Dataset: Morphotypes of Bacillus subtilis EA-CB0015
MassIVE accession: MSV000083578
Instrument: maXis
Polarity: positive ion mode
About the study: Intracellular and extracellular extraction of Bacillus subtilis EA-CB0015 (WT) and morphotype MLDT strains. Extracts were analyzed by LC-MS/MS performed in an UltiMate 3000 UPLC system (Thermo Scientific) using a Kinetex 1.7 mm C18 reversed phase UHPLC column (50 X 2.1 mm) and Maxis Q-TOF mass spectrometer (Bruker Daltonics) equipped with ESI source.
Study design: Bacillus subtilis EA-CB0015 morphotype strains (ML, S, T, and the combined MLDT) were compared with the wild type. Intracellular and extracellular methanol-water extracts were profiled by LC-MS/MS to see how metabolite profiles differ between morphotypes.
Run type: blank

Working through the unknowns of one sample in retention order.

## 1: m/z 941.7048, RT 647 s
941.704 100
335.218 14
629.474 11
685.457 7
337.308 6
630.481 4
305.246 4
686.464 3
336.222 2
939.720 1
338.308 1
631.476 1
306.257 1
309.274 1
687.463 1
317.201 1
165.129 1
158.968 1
Likely formula C55H98O10 ([M+Na]+, ion C55H98NaO10+). Likely class: Glycerolipids. Estimated probability 0.85.
Assigned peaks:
165.129 C11H17O+
335.218 C18H32NaO4+
941.704 C55H98NaO10+ (precursor)

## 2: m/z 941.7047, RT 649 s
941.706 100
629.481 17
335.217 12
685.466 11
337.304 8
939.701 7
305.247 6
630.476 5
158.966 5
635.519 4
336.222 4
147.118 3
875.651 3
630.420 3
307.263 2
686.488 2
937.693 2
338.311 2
Likely formula C55H98O10 ([M+Na]+, ion C55H98NaO10+). Likely class: Glycerolipids. A better scan would help confirm this. Estimated probability 0.83.
Assigned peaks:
147.118 C11H15+
335.217 C18H32NaO4+
635.519 C37H72NaO6+
685.466 C39H66NaO8+
941.706 C55H98NaO10+ (precursor)

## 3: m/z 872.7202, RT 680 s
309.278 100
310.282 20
Likely CCCCCCCCC=CCCCCCCCC(=O)OCCOCCOCCOCCOCCOCCOCCOC(=O)CCCCCCCC=CCCCCCCCC or a close isomer (C50H94O10, [M+NH4]+). Estimated probability 0.78.
Assigned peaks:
309.278 C20H37O2+
Candidates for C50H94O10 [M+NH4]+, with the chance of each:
0.78 CCCCCCCCC=CCCCCCCCC(=O)OCCOCCOCCOCCOCCOCCOCCOC(=O)CCCCCCCC=CCCCCCCCC
0.22 something else

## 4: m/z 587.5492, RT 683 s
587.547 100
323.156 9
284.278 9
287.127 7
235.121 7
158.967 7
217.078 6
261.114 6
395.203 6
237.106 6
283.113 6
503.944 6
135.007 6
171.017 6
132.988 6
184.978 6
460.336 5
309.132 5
Ion formula C36H72N2NaO2+; adduct and structure open. This ion alone may not settle the call.

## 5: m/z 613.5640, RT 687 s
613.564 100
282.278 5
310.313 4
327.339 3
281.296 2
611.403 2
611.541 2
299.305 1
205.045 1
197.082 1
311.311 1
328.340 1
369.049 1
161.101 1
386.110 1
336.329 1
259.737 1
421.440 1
Candidate ion formulas, none certain: C40H73N2O2+ 0.11. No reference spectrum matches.

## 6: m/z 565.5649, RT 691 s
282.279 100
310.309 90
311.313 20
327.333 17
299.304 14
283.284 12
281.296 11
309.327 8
Likely N-[2-(hexadecanoylamino)ethyl]octadecanamide, CCCCCCCCCCCCCCCCCC(=O)NCCNC(=O)CCCCCCCCCCCCCCC or a close isomer (C36H72N2O2, [M+H]+). Estimated probability 0.73.
Assigned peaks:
281.296 C18H37N2+
282.279 C18H36NO+
299.304 C18H39N2O+
309.327 C20H41N2+
310.309 C20H40NO+
Candidates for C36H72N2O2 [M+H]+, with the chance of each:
0.73 N-[2-(hexadecanoylamino)ethyl]octadecanamide, CCCCCCCCCCCCCCCCCC(=O)NCCNC(=O)CCCCCCCCCCCCCCC
0.27 something else

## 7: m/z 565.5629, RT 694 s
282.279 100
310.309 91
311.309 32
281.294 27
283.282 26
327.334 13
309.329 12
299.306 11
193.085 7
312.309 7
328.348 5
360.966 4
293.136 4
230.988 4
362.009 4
Likely N-[2-(hexadecanoylamino)ethyl]octadecanamide, CCCCCCCCCCCCCCCCCC(=O)NCCNC(=O)CCCCCCCCCCCCCCC or a close isomer (C36H72N2O2, [M+H]+). Estimated probability 0.71.
Assigned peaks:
281.294 C18H37N2+
282.279 C18H36NO+
299.306 C18H39N2O+
309.329 C20H41N2+
310.309 C20H40NO+
311.309 C19H39N2O+
Candidates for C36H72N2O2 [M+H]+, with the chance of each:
0.71 N-[2-(hexadecanoylamino)ethyl]octadecanamide, CCCCCCCCCCCCCCCCCC(=O)NCCNC(=O)CCCCCCCCCCCCCCC
0.29 something else

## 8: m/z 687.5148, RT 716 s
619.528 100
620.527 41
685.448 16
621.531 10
Reads as inorganic or metal-containing ion. Estimated probability 0.80.

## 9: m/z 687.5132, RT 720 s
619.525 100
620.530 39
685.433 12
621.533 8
Reads as inorganic or metal-containing ion. Estimated probability 0.80.

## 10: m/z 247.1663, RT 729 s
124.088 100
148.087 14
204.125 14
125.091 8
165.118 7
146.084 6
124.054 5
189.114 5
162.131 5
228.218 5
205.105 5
Best ion formula, uncertain: C12H19N6+. Estimated probability 0.74.
Assigned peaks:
124.088 C6H10N3+
148.087 C8H10N3+
189.114 C10H13N4+
204.125 C10H14N5+

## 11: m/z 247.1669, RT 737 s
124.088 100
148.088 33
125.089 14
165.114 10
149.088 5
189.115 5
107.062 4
Best ion formula, uncertain: C12H19N6+. Estimated probability 0.74.
Assigned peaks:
107.062 C6H7N2+
124.088 C6H10N3+
148.088 C8H10N3+
165.114 C8H13N4+
189.115 C10H13N4+

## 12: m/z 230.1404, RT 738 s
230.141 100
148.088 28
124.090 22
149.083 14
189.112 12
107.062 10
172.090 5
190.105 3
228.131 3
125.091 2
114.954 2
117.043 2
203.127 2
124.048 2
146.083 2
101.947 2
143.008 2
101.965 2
Ion formula C12H16N5+; adduct and structure open. A better scan would help confirm this. Estimated probability 0.98.
Assigned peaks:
107.062 C6H7N2+
148.088 C8H10N3+
149.083 C7H9N4+
189.112 C10H13N4+
230.141 C12H16N5+ (precursor)

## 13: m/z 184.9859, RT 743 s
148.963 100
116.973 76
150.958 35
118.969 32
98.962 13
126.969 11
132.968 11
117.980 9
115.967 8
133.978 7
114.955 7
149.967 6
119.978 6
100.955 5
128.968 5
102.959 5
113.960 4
Reads as inorganic or metal-containing ion. Estimated probability 0.80.

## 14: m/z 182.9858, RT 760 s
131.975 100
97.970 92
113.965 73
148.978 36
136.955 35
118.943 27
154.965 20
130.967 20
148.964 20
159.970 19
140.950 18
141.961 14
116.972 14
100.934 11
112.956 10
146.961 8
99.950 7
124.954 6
Reads as inorganic or metal-containing ion. Estimated probability 0.80.

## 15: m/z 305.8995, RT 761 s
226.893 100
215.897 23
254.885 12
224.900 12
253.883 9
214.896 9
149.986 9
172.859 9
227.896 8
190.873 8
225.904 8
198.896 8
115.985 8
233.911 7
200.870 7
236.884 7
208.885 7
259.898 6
Reads as inorganic or metal-containing ion. A better scan would help confirm this. Estimated probability 0.78.

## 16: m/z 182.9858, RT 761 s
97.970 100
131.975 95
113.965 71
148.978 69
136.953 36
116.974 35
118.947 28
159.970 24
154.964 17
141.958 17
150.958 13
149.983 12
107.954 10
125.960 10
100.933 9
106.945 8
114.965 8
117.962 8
Reads as inorganic or metal-containing ion. Estimated probability 0.80.

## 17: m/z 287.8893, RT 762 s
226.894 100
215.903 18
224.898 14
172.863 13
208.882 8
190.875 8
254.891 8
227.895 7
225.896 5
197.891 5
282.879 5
Reads as inorganic or metal-containing ion. Estimated probability 0.80.

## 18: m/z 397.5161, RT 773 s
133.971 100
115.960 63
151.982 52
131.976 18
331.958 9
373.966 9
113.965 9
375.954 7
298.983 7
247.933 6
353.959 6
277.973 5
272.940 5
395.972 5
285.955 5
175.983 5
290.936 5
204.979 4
Reads as inorganic or metal-containing ion. Estimated probability 0.80.
